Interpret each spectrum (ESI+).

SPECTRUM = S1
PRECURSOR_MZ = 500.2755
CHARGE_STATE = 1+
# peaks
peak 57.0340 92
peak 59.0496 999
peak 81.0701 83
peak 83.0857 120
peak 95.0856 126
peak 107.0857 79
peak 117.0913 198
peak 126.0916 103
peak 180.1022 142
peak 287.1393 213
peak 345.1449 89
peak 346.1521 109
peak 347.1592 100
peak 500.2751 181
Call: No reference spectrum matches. Ranked ion formulas (unconfirmed): C27H38N3O6+ (score 0.44, explains 95%). Small ions: 126.0916 C7H12NO+, 117.0913 C6H13O2+, 107.0857 C8H11+, 95.0856 C7H11+, 83.0857 C6H11+, 81.0701 C6H9+, 59.0496 C3H7O+, 57.0340 C3H5O+. Observed at 4.0 min.

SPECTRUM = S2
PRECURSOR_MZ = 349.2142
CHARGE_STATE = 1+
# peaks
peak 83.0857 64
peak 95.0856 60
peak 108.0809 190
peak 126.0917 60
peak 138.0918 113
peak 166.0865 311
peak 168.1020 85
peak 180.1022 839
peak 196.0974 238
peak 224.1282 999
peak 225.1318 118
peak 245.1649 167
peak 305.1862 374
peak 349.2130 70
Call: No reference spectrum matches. No confident formula. Small ions: 138.0918 C8H12NO+, 126.0917 C7H12NO+, 108.0809 C7H10N+, 95.0856 C7H11+, 83.0857 C6H11+. Observed at 4.0 min.

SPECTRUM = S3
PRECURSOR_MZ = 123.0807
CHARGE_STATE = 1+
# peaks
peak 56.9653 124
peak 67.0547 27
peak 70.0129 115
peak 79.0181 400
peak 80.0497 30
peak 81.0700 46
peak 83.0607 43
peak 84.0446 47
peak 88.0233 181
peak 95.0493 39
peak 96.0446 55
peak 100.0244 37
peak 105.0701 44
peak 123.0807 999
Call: Ion C8H11O+, likely [M+H]+ of C8H10O; structure open. Observed at 4.2 min.

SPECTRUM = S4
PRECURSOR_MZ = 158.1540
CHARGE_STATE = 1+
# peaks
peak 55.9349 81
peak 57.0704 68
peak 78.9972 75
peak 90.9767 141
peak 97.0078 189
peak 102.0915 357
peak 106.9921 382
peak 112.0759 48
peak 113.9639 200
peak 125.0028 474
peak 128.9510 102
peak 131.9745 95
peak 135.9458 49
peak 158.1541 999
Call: Tentative composition C9H20NO+. Much of the strong signal is not assigned to this ion. Observed at 4.3 min.

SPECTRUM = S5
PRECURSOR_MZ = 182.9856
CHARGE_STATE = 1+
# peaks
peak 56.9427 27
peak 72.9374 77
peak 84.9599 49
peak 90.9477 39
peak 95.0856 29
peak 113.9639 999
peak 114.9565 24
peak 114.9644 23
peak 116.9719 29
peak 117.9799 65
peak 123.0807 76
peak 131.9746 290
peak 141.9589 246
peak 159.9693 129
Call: Likely inorganic or metal-containing ion. Estimated probability 0.80. Observed at 5.1 min.

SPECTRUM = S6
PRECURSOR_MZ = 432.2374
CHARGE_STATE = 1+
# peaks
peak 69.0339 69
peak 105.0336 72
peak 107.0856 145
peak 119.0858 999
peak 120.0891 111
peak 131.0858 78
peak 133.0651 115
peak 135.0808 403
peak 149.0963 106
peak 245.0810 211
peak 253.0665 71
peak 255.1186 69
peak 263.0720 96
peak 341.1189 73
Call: Tentative composition C24H34NO6+. The call may need more than this one scan. Estimated probability 0.72. Observed at 5.0 min.
Peak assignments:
- 69.0339 C4H5O+
- 105.0336 C7H5O+
- 107.0856 C8H11+
- 119.0858 C9H11+
- 131.0858 C10H11+
- 133.0651 C9H9O+
- 135.0808 C9H11O+
- 149.0963 C10H13O+
- 245.0810 C14H13O4+ loss of C10H21NO2

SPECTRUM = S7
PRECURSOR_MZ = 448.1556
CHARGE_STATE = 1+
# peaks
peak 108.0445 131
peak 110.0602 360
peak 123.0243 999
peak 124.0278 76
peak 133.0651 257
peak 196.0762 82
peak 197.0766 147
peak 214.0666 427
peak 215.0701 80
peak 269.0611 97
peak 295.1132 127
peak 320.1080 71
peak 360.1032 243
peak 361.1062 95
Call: Tentative composition C26H23FNO5+. Estimated probability 0.72. Observed at 4.7 min.
Peak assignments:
- 108.0445 C6H6NO+
- 110.0602 C6H8NO+
- 123.0243 C7H4FO+
- 133.0651 C9H9O+
- 197.0766 C14H10F+
- 214.0666 C13H9FNO+

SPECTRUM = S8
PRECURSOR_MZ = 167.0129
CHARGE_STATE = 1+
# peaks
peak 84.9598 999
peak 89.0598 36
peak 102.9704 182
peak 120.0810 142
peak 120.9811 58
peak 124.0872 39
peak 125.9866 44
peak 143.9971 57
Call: Likely calcium adduct ion: CaC5H7N2O2+. Estimated probability 0.86. Observed at 5.0 min.

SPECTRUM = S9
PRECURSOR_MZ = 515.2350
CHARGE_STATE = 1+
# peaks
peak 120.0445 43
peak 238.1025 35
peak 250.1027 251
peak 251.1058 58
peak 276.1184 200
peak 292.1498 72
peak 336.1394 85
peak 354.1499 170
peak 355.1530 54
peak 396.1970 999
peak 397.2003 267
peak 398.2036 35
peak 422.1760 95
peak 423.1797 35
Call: [M+H]+ of C31H31FN2O4, probably CC(C)c1c(C(=O)Nc2ccccc2)c(-c2ccccc2)c(-c2ccc(F)cc2)n1CCC(O)CC(=O)O. Class: Pyrroles. Estimated probability 0.71. Observed at 5.0 min.
Candidates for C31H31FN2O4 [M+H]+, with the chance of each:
- CC(C)c1c(C(=O)Nc2ccccc2)c(-c2ccccc2)c(-c2ccc(F)cc2)n1CCC(O)CC(=O)O (71%)
- other (29%)
Peak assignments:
- 120.0445 C7H6NO+ from *C(=O)Nc1ccccc1
- 250.1027 C17H13FN+
- 276.1184 C19H15FN+
- 292.1498 C20H19FN+

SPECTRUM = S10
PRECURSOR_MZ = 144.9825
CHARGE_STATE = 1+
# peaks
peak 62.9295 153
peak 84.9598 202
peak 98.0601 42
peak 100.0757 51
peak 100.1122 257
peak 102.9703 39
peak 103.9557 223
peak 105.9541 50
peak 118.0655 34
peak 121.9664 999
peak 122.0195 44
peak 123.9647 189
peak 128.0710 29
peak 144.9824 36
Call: Likely inorganic or metal-containing ion. This scan alone may not settle the call. Estimated probability 0.78. Observed at 4.3 min.

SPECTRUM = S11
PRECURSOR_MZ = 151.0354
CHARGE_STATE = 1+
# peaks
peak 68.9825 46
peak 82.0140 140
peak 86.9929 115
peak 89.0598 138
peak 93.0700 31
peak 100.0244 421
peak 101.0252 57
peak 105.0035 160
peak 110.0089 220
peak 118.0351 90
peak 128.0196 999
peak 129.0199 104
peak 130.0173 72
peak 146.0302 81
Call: Likely magnesium adduct ion: MgC5H7N2O2+. Estimated probability 0.79. Observed at 4.0 min.

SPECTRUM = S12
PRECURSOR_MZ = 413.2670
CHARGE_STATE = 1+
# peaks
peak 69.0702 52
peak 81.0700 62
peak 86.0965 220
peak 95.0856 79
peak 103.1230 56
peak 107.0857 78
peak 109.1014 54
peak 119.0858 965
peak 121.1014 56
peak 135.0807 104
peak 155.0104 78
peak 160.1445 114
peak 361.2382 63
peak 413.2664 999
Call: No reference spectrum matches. No confident formula. Small ions: 160.1445 C7H18N3O+, 135.0807 C9H11O+, 121.1014 C9H13+, 119.0858 C9H11+, 109.1014 C8H13+, 107.0857 C8H11+, 103.1230 C5H15N2+, 95.0856 C7H11+, 86.0965 C5H12N+, 81.0700 C6H9+, 69.0702 C5H9+. Often a marker: 86.0965 (leucine or isoleucine immonium); isomers are possible. Observed at 4.6 min.

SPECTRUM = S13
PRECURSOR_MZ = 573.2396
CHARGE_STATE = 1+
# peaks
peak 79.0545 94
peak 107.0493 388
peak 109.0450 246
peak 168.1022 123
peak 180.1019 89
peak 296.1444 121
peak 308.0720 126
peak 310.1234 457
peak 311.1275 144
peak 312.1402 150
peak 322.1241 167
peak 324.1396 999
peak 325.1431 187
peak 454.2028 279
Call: Ion C33H34FN2O6+, likely [M+H]+ of C33H33FN2O6; structure open. Estimated probability 0.85. Observed at 4.1 min.
Candidates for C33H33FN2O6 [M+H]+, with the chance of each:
- CC(C)C1(C(=O)Nc2ccccc2)C(=O)N(CCC2CC(O)CC(=O)O2)C(c2ccc(F)cc2)=C1c1ccc(O)cc1 (in silico) (9%)
- CC(C)C1(C(=O)Nc2ccccc2)C(=O)N(CCC2CC(O)CC(=O)O2)C(c2ccc(F)cc2O)=C1c1ccccc1 (in silico) (4%)
- other (87%)
Peak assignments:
- 79.0545 C6H7+
- 107.0493 C7H7O+
- 109.0450 C7H6F+
- 168.1022 C9H14NO2+
- 180.1019 C10H14NO2+
- 312.1402 C19H19FNO2+

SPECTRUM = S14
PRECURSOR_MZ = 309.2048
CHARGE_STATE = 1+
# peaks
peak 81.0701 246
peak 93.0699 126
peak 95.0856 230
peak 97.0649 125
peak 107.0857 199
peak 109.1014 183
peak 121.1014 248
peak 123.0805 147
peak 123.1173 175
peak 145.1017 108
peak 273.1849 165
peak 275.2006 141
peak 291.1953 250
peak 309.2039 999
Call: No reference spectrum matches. No confident formula. Precursor loses H2O to 291.1953, 2 H2O to 273.1849. Small ions: 145.1017 C11H13+, 123.1173 C9H15+, 123.0805 C8H11O+, 121.1014 C9H13+, 109.1014 C8H13+, 107.0857 C8H11+, 97.0649 C6H9O+, 95.0856 C7H11+, 93.0699 C7H9+, 81.0701 C6H9+. Observed at 4.3 min.

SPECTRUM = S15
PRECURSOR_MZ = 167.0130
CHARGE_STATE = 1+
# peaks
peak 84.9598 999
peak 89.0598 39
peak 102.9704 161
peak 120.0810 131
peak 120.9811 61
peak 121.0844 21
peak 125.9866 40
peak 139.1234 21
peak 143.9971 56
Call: Likely calcium adduct ion: CaC5H7N2O2+. Estimated probability 0.86. Observed at 4.0 min.

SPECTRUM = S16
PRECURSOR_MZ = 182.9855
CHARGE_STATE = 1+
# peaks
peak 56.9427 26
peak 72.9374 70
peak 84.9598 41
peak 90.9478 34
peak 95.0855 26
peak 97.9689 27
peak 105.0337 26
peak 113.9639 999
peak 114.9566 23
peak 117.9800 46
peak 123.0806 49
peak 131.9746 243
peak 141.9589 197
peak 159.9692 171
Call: Likely inorganic or metal-containing ion. Estimated probability 0.80. Observed at 4.9 min.

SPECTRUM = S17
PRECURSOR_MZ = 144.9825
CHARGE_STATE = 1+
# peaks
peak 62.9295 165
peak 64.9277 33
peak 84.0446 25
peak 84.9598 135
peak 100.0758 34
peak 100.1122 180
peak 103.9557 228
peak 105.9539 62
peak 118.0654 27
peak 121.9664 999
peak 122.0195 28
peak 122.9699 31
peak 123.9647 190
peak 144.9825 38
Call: Likely inorganic or metal-containing ion. Estimated probability 0.80. Observed at 4.8 min.

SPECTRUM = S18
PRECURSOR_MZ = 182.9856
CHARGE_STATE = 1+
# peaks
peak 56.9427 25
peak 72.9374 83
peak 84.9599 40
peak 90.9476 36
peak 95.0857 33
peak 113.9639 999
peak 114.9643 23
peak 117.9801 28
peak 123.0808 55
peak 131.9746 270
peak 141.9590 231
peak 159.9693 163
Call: Likely inorganic or metal-containing ion. Estimated probability 0.80. Observed at 4.6 min.

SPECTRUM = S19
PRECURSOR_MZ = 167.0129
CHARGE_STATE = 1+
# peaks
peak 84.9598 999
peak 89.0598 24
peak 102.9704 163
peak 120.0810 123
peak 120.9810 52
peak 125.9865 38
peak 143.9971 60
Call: Likely calcium adduct ion: CaC5H7N2O2+. Estimated probability 0.86. Observed at 4.2 min.

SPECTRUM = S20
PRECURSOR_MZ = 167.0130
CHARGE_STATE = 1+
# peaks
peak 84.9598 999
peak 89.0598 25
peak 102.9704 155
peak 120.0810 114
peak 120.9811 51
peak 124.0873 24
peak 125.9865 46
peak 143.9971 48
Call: Likely calcium adduct ion: CaC5H7N2O2+. Estimated probability 0.86. Observed at 4.7 min.

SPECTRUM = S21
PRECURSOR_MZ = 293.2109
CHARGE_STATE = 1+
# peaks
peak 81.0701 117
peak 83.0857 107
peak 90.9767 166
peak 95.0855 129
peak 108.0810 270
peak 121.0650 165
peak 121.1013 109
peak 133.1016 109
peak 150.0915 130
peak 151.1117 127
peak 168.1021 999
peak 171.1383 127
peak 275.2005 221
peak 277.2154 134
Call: Composition C18H29O3+; not identified further. Much of the strong signal is not assigned to this ion. Observed at 4.2 min.

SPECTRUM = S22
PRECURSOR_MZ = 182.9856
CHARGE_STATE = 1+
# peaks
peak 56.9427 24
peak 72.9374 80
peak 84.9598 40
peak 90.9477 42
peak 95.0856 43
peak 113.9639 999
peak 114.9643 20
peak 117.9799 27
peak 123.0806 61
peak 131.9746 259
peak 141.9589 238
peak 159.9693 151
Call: Likely inorganic or metal-containing ion. Estimated probability 0.80. Observed at 4.1 min.

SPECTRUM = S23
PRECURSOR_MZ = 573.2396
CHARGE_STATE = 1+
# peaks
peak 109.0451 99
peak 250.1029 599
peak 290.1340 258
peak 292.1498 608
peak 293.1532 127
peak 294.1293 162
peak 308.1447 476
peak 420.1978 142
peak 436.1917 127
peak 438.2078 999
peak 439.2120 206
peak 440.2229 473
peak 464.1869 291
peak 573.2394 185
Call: Ion C33H34FN2O6+, likely [M+H]+ of C33H33FN2O6; structure open. Class: Pyrroles. Estimated probability 0.82. Observed at 4.8 min.
Peak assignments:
- 109.0451 C7H6F+
- 250.1029 C17H13FN+
- 290.1340 C20H17FN+
- 292.1498 C20H19FN+
- 294.1293 C19H17FNO+
- 573.2394 C33H34FN2O6+ precursor

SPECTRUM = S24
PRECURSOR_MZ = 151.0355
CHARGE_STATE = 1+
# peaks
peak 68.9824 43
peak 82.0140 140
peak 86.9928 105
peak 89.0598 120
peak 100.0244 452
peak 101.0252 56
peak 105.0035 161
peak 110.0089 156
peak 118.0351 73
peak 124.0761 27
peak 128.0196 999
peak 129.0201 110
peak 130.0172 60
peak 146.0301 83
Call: Likely magnesium adduct ion: MgC5H7N2O2+. Estimated probability 0.79. Observed at 4.4 min.

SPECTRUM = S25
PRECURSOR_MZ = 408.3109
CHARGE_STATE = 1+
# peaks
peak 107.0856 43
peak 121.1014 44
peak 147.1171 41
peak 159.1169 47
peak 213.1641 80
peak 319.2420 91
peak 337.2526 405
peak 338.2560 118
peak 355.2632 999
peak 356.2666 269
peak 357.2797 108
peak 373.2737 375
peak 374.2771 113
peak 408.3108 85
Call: Tentatively 7alpha-hydroxy-3-oxo-5beta-cholan-24-oate, CC(CCC(=O)O)C1CCC2C3C(O)CC4CC(=O)CCC4(C)C3CCC12C or a related isomer (C24H38O4, [M+NH4]+). Class: Steroids and steroid derivatives. Estimated probability 0.69. Observed at 5.0 min.
Candidates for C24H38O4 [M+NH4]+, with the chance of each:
- 7alpha-hydroxy-3-oxo-5beta-cholan-24-oate, CC(CCC(=O)O)C1CCC2C3C(O)CC4CC(=O)CCC4(C)C3CCC12C (42%)
- 12alpha-hydroxy-3-oxo-5beta-cholan-24-oate, CC(CCC(=O)O)C1CCC2C3CCC4CC(=O)CCC4(C)C3CC(O)C12C (24%)
- 3beta-Hydroxy-11-oxo-5beta-cholan-24-oic Acid, CC(CCC(=O)O)C1CCC2C3CCC4CC(O)CCC4(C)C3C(=O)CC12C (6%)
- CC(CCC(=O)O)C1CCC2C3CC(=O)C4CC(O)CCC4(C)C3CCC12C (5%)
- other (23%)
Peak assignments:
- 107.0856 C8H11+
- 121.1014 C9H13+
- 147.1171 C11H15+
- 159.1169 C12H15+
- 213.1641 C16H21+ loss of C8H21NO4
- 319.2420 C24H31+ loss of H11NO4
- 337.2526 C24H33O+ loss of H9NO3
- 355.2632 C24H35O2+ loss of 2 H2O + NH3
- 373.2737 C24H37O3+ loss of H2O + NH3
- 408.3108 C24H42NO4+ precursor

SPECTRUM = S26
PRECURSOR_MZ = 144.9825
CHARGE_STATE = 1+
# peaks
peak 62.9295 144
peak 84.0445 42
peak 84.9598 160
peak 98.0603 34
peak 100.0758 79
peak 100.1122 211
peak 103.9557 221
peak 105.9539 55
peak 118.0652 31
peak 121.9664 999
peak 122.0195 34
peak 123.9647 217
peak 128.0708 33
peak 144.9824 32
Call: Likely inorganic or metal-containing ion. This scan alone may not settle the call. Estimated probability 0.78. Observed at 4.5 min.

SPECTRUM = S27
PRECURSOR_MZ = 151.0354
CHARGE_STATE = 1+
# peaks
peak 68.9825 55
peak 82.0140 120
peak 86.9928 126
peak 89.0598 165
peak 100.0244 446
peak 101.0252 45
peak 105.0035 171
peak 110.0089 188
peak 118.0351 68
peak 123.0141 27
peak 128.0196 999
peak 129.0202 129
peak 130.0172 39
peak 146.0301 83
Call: Likely magnesium adduct ion: MgC5H7N2O2+. Estimated probability 0.79. Observed at 4.6 min.

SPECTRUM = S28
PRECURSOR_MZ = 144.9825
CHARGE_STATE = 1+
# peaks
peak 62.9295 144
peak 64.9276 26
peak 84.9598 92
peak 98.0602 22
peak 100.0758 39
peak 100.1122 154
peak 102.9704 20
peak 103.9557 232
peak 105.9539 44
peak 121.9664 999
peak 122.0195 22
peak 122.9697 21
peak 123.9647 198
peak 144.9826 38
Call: Likely inorganic or metal-containing ion. Estimated probability 0.80. Observed at 5.0 min.

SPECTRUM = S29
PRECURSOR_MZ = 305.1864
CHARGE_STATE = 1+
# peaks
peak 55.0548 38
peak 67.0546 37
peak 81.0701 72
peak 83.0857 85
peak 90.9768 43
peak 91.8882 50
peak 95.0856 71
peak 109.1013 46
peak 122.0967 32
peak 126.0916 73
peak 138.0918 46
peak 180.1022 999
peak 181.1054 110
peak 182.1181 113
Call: Tentative composition C17H25N2O3+. This scan alone may not settle the call. Estimated probability 0.84. Observed at 4.1 min.
Peak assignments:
- 81.0701 C6H9+
- 83.0857 C6H11+
- 95.0856 C7H11+
- 109.1013 C8H13+ loss of C9H12N2O3
- 126.0916 C7H12NO+ loss of C10H13NO2
- 138.0918 C8H12NO+ loss of C9H13NO2
- 180.1022 C10H14NO2+ loss of C7H11NO
- 182.1181 C10H16NO2+ loss of C7H9NO
